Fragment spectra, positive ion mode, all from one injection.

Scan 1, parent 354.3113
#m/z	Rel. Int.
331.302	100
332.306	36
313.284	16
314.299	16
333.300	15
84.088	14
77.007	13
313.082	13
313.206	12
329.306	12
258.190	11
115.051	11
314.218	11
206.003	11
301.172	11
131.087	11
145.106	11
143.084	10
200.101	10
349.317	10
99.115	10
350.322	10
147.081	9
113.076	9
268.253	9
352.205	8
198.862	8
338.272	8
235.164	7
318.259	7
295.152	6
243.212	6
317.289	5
Best ion formula, uncertain: C23H41NNa+. This ion alone may not settle the call. Much of the strong signal is not assigned to this ion. Retention 4.8 min.

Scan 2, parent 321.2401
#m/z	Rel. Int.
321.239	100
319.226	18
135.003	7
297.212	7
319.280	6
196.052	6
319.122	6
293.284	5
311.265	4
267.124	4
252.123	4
Composition C20H33O3+; not identified further. A better scan would help confirm this. Retention 4.8 min.

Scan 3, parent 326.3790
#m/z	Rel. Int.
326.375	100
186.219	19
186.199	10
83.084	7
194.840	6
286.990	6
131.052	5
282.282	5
Best ion formula, uncertain: C22H48N+. Retention 4.9 min.

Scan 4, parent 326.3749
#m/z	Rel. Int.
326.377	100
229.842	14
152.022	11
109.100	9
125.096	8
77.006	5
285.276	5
Best ion formula, uncertain: C22H48N+. A better scan would help confirm this. Retention 5.0 min.

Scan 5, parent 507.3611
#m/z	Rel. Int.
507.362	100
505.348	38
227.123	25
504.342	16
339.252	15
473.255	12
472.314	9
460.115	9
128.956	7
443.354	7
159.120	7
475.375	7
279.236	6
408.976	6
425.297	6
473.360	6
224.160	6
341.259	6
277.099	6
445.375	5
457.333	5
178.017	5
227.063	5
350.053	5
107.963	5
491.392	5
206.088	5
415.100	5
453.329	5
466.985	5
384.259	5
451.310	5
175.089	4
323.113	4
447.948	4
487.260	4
Best ion formula, uncertain: C28H52NaO6+. A better scan would help confirm this. Retention 5.0 min.

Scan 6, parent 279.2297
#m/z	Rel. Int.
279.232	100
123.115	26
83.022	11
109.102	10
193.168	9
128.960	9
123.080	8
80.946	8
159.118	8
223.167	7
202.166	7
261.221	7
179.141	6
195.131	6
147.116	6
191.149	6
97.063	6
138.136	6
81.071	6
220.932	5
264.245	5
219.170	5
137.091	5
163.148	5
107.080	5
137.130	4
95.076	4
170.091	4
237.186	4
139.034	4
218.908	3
Composition C18H31O2+; not identified further. A better scan would help confirm this. Retention 5.1 min.

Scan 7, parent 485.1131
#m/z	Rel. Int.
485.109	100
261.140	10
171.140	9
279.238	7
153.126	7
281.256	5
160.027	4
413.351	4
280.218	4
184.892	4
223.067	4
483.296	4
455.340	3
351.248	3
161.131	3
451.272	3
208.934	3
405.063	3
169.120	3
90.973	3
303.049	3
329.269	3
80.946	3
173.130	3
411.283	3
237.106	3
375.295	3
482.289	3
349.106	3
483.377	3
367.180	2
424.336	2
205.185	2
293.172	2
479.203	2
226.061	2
Best ion formula, uncertain: C23H21F3N2NaO3S+. This ion alone may not settle the call. Retention 5.1 min.

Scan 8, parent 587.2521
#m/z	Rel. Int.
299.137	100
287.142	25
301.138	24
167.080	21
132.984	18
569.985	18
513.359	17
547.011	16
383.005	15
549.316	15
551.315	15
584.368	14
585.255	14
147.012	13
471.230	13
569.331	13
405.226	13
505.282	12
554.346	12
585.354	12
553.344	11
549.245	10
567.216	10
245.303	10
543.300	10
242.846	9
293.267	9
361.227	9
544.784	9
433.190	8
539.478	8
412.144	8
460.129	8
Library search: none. Ranked ion formulas (unconfirmed): C29H39N4O7S+ (51% of fragment height). Retention 5.1 min.

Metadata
Species: Homo sapiens
MS platform: maXis
Preparation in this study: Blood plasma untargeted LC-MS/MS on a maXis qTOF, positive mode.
Method: LC-MS/MS positive mode maXis
Treatment: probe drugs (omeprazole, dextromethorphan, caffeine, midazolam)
Material: blood plasma
Time: 005 min after dosing
Clinical group: after antibiotics
Title: INN - Drug Metabolism Blood
